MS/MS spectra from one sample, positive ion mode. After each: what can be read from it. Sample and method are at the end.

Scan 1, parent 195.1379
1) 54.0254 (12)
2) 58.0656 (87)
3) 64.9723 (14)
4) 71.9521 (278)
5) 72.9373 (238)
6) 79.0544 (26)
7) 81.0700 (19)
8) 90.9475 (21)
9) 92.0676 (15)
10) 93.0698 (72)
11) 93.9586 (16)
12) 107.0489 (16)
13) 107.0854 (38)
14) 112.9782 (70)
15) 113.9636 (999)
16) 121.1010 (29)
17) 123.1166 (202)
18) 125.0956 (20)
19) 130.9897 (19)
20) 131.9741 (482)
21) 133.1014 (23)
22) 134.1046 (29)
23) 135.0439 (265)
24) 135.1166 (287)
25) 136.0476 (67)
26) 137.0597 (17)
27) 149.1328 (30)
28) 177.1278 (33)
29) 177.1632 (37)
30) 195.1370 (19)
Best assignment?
Mass differences fit C2H4O2 to 135.1166. Likely formula C12H18O2 ([M+H]+, ion C12H19O2+). Some main peaks are unassigned, so the spectrum may be mixed. RT = 2.7 min

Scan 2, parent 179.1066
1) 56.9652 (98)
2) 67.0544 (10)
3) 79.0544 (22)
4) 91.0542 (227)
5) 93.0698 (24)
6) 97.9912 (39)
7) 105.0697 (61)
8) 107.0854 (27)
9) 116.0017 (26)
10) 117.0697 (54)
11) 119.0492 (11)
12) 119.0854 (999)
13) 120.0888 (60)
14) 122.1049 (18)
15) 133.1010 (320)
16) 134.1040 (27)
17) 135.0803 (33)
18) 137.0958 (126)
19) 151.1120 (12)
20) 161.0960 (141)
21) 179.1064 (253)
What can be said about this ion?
Mass differences fit H2O to 161.0960, C2H2O to 137.0958, CH2O2 to 133.1010, C2H4O2 to 119.0854. Likely formula C11H14O2 ([M+H]+, ion C11H15O2+). RT = 2.7 min

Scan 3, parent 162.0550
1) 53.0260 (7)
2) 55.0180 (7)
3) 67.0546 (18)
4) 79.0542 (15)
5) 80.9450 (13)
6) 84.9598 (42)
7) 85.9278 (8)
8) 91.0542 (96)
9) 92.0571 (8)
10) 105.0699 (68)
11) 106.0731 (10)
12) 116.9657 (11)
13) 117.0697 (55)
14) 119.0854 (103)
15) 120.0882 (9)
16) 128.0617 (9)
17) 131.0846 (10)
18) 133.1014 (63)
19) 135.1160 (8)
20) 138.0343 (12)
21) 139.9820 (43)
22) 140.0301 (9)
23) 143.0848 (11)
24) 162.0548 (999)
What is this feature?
Best ion formula, uncertain: C9H8NO2+. A better scan would help confirm this. RT = 2.8 min

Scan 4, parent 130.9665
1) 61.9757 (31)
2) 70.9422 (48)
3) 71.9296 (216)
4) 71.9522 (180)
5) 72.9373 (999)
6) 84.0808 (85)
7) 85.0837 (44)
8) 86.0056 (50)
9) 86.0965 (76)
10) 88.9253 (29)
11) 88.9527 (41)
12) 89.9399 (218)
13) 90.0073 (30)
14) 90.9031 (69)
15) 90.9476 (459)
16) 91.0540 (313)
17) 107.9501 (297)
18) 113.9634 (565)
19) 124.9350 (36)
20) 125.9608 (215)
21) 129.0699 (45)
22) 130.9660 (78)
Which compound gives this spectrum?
Reads as inorganic or metal-containing ion. RT = 2.8 min

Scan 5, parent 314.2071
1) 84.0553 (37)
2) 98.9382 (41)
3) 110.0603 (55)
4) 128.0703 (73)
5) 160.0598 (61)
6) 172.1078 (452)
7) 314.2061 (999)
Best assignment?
Likely formula C15H27N3O4 ([M+H]+, ion C15H28N3O4+). A better scan would help confirm this. RT = 2.8 min.
Possible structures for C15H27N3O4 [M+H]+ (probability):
  CC(C)=CCCC(C(=O)O)C1CN(CC(O)CCO)C(=N)N1 (0.39)
  other (0.61)

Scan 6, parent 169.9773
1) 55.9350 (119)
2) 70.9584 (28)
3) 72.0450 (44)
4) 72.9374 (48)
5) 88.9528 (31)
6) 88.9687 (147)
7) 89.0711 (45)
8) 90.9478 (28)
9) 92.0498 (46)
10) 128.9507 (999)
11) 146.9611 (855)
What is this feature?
Reads as inorganic or metal-containing ion. RT = 2.9 min

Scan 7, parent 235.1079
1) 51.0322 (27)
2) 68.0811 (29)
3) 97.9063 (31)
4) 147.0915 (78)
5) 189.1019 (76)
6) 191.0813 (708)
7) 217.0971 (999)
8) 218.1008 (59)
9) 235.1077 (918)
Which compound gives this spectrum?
Mass differences fit H2O to 217.0971. Tentatively 4-(2-hydroxyethyl)-6,7-dimethyl-1H-quinoxaline-2,3-dione, Cc1cc2[nH]c(=O)c(=O)n(CCO)c2cc1C (C12H14N2O3, [M+H]+). RT = 2.9 min.
Possible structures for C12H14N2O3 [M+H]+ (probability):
  4-(2-hydroxyethyl)-6,7-dimethyl-1H-quinoxaline-2,3-dione, Cc1cc2[nH]c(=O)c(=O)n(CCO)c2cc1C (0.56)
  other (0.44)

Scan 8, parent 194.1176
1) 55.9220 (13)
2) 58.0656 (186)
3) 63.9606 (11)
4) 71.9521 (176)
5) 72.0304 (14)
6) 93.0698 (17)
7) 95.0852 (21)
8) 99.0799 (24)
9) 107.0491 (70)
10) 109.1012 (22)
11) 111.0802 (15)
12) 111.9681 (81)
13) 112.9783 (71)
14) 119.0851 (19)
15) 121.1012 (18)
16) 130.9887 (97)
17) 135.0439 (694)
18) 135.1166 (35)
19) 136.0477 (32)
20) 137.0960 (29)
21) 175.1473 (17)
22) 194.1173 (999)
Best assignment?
Mass differences fit C3H9N to 135.0439. Likely formula C11H16NO2 ([M]+, ion C11H16NO2+). RT = 3.0 min.
Possible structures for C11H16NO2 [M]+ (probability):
  (4-carboxyphenyl)methyl-trimethylazanium, C[N+](C)(C)Cc1ccc(C(=O)O)cc1 (0.48)
  (3-carboxyphenyl)methyl-trimethylazanium, C[N+](C)(C)Cc1cccc(C(=O)O)c1 (0.03)
  other (0.49)

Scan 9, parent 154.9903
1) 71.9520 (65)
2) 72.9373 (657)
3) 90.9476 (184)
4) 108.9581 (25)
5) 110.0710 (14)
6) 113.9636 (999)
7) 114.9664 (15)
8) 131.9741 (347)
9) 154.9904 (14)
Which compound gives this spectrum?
Reads as inorganic or metal-containing ion. RT = 3.0 min

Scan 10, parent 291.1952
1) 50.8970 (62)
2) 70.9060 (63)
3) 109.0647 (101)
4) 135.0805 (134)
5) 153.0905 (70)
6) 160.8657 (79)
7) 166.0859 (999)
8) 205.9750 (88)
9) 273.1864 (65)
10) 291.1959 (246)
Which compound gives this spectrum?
Best ion formula, uncertain: C18H27O3+. Some main peaks are unassigned, so the spectrum may be mixed. RT = 3.1 min

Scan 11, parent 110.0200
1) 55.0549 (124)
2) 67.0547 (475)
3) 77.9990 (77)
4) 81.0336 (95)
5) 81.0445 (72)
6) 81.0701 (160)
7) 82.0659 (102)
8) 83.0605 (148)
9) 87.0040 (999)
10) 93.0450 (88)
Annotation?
Reads as magnesium adduct ion (MgC2H4N3O+). A better scan would help confirm this. RT = 3.1 min

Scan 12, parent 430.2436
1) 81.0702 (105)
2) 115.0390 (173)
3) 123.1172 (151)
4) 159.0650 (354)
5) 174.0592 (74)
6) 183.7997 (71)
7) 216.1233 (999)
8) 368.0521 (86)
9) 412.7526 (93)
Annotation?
Likely COC(=O)CCC(=O)OCCN1C(C)(C)CC(OC(=O)CCC(=O)OC)CC1(C)C (C21H35NO8, [M+H]+). RT = 3.1 min.
Possible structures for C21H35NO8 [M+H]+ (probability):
  COC(=O)CCC(=O)OCCN1C(C)(C)CC(OC(=O)CCC(=O)OC)CC1(C)C (0.75)
  other (0.25)

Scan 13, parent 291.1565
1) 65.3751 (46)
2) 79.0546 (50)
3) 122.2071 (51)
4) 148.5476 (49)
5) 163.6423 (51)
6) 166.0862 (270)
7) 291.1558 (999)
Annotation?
Best ion formula, uncertain: C15H24NaO4+. A better scan would help confirm this. RT = 3.1 min

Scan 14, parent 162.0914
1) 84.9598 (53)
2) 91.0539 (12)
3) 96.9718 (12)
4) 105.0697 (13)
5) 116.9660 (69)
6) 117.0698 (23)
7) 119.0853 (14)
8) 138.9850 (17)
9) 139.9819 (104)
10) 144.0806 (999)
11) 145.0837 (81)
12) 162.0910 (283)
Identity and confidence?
Mass differences fit H2O to 144.0806. Likely Indole-3-ethanol, OCCc1c[nH]c2ccccc12 (C10H11NO, [M+H]+). Class: Indoles and derivatives. RT = 3.2 min.
Possible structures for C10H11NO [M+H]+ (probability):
  Indole-3-ethanol, OCCc1c[nH]c2ccccc12 (0.73)
  other (0.27)

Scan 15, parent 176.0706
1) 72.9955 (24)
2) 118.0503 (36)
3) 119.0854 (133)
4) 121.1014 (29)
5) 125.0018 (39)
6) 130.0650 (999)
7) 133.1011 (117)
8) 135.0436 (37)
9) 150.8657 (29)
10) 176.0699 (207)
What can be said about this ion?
Mass differences fit CH2O2 to 130.0650. Likely Indole-3-acetic acid, O=C(O)Cc1c[nH]c2ccccc12 (C10H9NO2, [M+H]+). Class: Indoles and derivatives. RT = 3.2 min.
Possible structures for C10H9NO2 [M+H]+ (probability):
  Indole-3-acetic acid, O=C(O)Cc1c[nH]c2ccccc12 (0.75)
  other (0.25)

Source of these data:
Organism: Rattus
Mass spectrometer: Q Exactive
Study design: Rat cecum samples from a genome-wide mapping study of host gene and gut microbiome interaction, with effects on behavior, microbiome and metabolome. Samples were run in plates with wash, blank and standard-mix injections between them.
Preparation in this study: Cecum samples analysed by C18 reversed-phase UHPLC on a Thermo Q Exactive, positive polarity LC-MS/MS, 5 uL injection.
Material: cecum
Method: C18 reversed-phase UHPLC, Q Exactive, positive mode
Data set: SEED - Rat Cecum
